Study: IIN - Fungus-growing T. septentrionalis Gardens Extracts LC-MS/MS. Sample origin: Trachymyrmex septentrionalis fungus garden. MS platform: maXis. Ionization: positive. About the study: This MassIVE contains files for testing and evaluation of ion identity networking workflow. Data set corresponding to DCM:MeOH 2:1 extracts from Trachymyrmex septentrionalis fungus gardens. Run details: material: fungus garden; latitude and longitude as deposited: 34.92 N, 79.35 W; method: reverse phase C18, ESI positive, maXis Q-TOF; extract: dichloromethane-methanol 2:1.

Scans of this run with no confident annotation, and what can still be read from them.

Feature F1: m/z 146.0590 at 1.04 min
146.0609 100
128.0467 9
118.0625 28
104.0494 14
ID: Ion formula C9H8NO+; adduct and structure open.

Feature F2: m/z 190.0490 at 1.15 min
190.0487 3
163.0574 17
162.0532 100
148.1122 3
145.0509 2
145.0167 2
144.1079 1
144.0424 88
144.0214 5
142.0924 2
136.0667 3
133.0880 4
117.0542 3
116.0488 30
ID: Precursor loses CO to 162.0532, C2H2O3 to 116.0488. Formula: undetermined. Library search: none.

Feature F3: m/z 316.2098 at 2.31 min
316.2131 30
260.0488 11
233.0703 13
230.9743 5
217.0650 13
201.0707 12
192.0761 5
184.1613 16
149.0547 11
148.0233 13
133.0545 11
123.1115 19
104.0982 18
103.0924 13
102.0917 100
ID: Ion formula C16H30NO5+; adduct and structure open. This scan alone may not settle the call.

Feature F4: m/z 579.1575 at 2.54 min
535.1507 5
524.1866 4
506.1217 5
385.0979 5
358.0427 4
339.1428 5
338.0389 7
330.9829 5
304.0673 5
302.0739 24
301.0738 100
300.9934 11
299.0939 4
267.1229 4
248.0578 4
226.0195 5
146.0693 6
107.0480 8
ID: Formula candidates: C27H28N2NaO11+ (93% of fragment height). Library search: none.

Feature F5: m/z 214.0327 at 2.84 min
201.0182 5
200.0201 13 C7H6NO6+ (loss of CH2)
196.0227 12 C8H6NO5+ (loss of H2O)
189.1968 4
188.9750 7
183.0087 16
182.0070 84 C7H4NO5+ (loss of CH4O)
178.0165 8
167.0511 8
163.9967 100
157.0368 9
152.0347 7 C7H6NO3+ (loss of CH2O3)
139.0606 8
137.1000 7
125.9888 6
120.0096 34
117.0702 7
96.0491 8
ID: Likely formula C8H7NO6 ([M+H]+, ion C8H8NO6+). This scan alone may not settle the call.

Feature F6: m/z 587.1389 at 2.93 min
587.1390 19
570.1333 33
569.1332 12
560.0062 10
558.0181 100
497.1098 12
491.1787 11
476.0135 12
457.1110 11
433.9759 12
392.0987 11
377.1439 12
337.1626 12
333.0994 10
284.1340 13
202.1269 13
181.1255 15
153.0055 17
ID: Ion formula C26H28NaO14+; adduct and structure open. This ion alone may not settle the call. Much of the strong signal is not assigned to this ion.

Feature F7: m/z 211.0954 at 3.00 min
193.0906 6
187.0288 7
175.0482 6
166.0488 5
165.0533 100 C9H9O3+ (loss of C2H6O)
165.0299 9
162.0309 8
149.0526 4
149.0236 9 C8H5O3+ (loss of C3H10O)
140.0926 6
137.0621 9
135.1181 7
133.0985 11
130.9976 7
122.0554 10
119.0421 6
107.0858 8 C8H11+ (loss of C3H4O4)
107.0476 7
ID: Likely formula C11H14O4 ([M+H]+, ion C11H15O4+).

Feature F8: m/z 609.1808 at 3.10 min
565.9703 12
560.6290 13
394.0977 16
393.0909 13
383.0354 13
364.0860 11
352.0921 16
351.0874 31 C20H15O6+
327.0874 100 C18H15O6+
323.1008 19
311.1909 15
298.0698 11
297.0771 16 C17H13O5+
285.0717 16
283.0729 17 C20H11O2+
263.0813 16
254.1045 14
227.1086 11
ID: Ion formula probably C28H33O15+.
Structure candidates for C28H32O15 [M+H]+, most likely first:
Spinosin, COc1cc2oc(-c3ccc(O)cc3)cc(=O)c2c(O)c1C1OC(CO)C(O)C(O)C1OC1OC(CO)C(O)C(O)C1O 0.15
not listed 0.85

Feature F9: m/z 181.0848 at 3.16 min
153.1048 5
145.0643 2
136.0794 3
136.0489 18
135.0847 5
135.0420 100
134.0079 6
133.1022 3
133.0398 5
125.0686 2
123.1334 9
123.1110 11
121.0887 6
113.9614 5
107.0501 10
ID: Precursor loses C2H6O to 135.0420. Small ions: 107.0501 C7H7O+. Formula: undetermined. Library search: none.

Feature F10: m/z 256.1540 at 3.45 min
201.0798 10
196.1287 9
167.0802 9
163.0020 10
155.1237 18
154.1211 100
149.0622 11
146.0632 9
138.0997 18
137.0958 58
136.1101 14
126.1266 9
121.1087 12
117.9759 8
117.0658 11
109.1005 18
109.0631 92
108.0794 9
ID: Ion formula probably C13H22NO4+. Much of the strong signal is not assigned to this ion.

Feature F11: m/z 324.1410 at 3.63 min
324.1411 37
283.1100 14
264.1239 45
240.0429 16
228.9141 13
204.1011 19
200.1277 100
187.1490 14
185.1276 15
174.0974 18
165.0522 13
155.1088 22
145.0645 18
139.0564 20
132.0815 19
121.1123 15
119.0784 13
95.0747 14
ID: Small ions: 132.0815 C9H10N+. Formula: undetermined. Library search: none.

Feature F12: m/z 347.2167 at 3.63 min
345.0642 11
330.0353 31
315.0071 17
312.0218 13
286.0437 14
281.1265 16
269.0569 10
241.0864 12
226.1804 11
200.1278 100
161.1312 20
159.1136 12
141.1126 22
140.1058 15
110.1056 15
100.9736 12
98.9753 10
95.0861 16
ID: Ion formula probably C16H31N2O6+.

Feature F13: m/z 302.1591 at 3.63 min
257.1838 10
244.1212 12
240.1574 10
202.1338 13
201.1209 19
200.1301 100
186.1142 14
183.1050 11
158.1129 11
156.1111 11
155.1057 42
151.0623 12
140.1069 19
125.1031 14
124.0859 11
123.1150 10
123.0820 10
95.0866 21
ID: Precursor loses C6H10O5 to 140.1069. Small ions: 95.0866 C7H11+. Formula: undetermined. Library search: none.

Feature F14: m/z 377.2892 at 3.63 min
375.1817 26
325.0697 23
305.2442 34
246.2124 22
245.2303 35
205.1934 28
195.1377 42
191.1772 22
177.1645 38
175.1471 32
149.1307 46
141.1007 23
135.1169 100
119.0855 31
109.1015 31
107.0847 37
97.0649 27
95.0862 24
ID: Small ions: 135.1169 C10H15+, 119.0855 C9H11+, 109.1015 C8H13+, 95.0862 C7H11+. Formula: undetermined. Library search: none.

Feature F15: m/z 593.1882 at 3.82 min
590.3192 6
464.4826 6
464.2356 8
451.2080 5
447.1234 14
444.1103 7
432.9601 8
426.1378 6
373.1159 6 C16H21O10+
370.2587 6
348.1798 6
334.1563 6
319.2066 6 C23H27O+
287.0741 5 C12H15O8+
286.0795 8
285.0753 100 C16H13O5+
285.0272 6
233.0658 6 C9H13O7+
ID: [M+H]+ of C28H32O14; a weak lead is Acacetin-7-O-rutinoside, COc1ccc(-c2cc(=O)c3c(O)cc(OC4OC(COC5OC(C)C(O)C(O)C5O)C(O)C(O)C4O)cc3o2)cc1 or something close to it.

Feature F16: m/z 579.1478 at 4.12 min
459.0700 10 C25H15O9+ (loss of C5H12O3)
397.0870 18
392.1956 10
380.0800 16
379.0816 57 C21H15O7+
345.1697 9
337.0757 30 C12H17O11+
327.1588 9
323.0891 18 C19H15O5+
321.1402 10
314.0704 21
313.0693 100 C17H13O6+
283.0591 27 C16H11O5+
148.0470 18
147.0427 61 C9H7O2+
142.0774 9
119.0445 9
111.0810 12 C7H11O+
ID: [M+H]+ of C30H26O12; a weak lead is O=C(C=Cc1ccc(O)cc1)OCC1OC(c2c(O)cc3oc(-c4ccc(O)cc4)cc(=O)c3c2O)C(O)C(O)C1O or something close to it.
Structure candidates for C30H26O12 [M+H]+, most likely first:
O=C(C=Cc1ccc(O)cc1)OCC1OC(c2c(O)cc3oc(-c4ccc(O)cc4)cc(=O)c3c2O)C(O)C(O)C1O 0.22
Vitexin 2''-O-p-coumarate, O=C(C=Cc1ccc(O)cc1)OC1C(c2c(O)cc(O)c3c(=O)cc(-c4ccc(O)cc4)oc23)OC(CO)C(O)C1O 0.07
not listed 0.71

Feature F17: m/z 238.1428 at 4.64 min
238.1431 11 C13H20NO3+ (precursor)
236.1268 7
179.1250 43
178.1219 100 C11H16NO+ (loss of C2H4O2)
178.0922 6
154.1187 6
150.1274 7 C10H16N+ (loss of C3H4O3)
148.0734 7
137.0965 21 C9H13O+ (loss of C4H7NO2)
136.1091 49
135.1045 6
121.0880 6
119.0834 6
109.0966 14
109.0622 11
108.0815 6 C7H10N+ (loss of C6H10O3)
95.0850 8 C7H11+ (loss of C6H9NO3)
95.0419 8
ID: Likely formula C13H19NO3 ([M+H]+, ion C13H20NO3+). This scan alone may not settle the call.

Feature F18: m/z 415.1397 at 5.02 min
242.1568 5
233.0543 5
223.0603 14 C11H11O5+ (loss of C11H12O3)
209.1196 8
208.1082 100
207.1067 7
207.0241 6
194.0942 7
193.0851 35 C11H13O3+
192.0767 12
181.0815 7
179.0687 17 C10H11O3+
179.0341 5 C9H7O4+
177.0895 10 C11H13O2+
176.0788 6
175.0736 6
151.0737 7
118.0742 6
ID: Ion formula probably C22H23O8+.

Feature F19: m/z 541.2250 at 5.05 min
541.2239 83 C31H30FN4O4+ (precursor)
481.2035 71 C29H26FN4O2+ (loss of C2H4O2)
421.1842 42
361.1754 25
327.1082 14 C16H15N4O4+
295.2371 15
272.8929 13
271.1429 16
245.1243 13 C9H17N4O4+
181.0594 14 C8H9N2O3+
165.0618 13
159.1442 15
159.1166 100
147.0457 16 C6H8FO3+
142.0986 12
131.0850 25 C10H11+
117.0717 14 C6H10FO+
95.0860 13 C7H11+
ID: Ion formula probably C31H30FN4O4+.

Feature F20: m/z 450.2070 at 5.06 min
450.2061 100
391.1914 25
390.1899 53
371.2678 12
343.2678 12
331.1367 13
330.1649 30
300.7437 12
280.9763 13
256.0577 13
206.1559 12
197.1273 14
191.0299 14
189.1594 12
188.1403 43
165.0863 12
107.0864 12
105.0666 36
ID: Small ions: 107.0864 C8H11+. Formula candidates: C18H32N3O10+ (79% of fragment height). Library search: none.

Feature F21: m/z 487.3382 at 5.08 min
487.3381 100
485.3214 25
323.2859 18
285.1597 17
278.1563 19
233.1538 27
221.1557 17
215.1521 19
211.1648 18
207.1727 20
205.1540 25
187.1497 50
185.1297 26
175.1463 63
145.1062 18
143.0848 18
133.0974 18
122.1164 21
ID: Ion formula probably C30H47O5+. This scan alone may not settle the call. Much of the strong signal is not assigned to this ion.

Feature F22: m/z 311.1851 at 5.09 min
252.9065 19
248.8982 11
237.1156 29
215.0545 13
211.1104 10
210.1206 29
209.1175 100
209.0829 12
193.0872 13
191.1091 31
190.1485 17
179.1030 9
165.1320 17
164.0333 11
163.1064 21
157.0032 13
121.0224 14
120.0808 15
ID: Small ions: 163.1064 C6H15N2O3+, 120.0808 C8H10N+. Formula: undetermined. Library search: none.

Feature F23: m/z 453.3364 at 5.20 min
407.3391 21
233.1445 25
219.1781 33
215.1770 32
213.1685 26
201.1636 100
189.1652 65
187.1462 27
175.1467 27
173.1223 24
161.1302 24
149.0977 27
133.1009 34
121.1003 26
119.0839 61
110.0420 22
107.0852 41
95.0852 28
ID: Ion formula C30H45O3+; adduct and structure open. Much of the strong signal is not assigned to this ion.

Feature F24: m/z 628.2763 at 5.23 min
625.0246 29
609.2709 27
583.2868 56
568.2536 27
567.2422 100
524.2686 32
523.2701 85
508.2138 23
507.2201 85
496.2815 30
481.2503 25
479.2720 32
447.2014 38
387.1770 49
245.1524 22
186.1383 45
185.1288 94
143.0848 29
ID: Precursor loses C2H4O2 to 568.2536. Formula: undetermined. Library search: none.

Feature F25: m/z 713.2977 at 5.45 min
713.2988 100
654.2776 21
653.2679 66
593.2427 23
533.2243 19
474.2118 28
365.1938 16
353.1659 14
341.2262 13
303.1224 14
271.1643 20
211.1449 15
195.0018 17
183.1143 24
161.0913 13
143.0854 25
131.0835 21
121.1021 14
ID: Small ions: 161.0913 C6H13N2O3+, 143.0854 C11H11+, 121.1021 C9H13+. Formula: undetermined. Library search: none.
